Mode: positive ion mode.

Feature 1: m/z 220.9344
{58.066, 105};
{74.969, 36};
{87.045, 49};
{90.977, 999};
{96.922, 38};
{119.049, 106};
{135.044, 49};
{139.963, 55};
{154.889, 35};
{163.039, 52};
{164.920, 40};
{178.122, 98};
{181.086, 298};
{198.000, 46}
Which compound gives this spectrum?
Reads as inorganic or metal-containing ion. This scan alone may not settle the call. tR 233 s.

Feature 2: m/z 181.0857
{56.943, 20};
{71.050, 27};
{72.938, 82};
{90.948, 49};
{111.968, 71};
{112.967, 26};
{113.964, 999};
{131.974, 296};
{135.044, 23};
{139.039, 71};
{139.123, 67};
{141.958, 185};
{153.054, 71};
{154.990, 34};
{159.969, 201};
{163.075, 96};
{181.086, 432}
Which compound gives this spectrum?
Main product ions: 163.075 C10H11O2+, 153.054 C8H9O3+, 139.039 C7H7O3+. Best ion formula, uncertain: C10H13O3+. Some main peaks are unassigned, so the spectrum may be mixed. tR 234 s.

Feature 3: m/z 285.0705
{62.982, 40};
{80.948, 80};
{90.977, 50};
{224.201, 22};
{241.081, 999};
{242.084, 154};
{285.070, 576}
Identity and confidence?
Reads as inorganic or metal-containing ion. This scan alone may not settle the call. tR 235 s.

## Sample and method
Source: Homo sapiens
Acquired on: Q Exactive
Study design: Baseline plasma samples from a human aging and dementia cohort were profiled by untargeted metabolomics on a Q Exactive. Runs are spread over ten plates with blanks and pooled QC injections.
Material: blood plasma
Dataset: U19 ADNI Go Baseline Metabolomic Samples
Keywords: plasma
Repository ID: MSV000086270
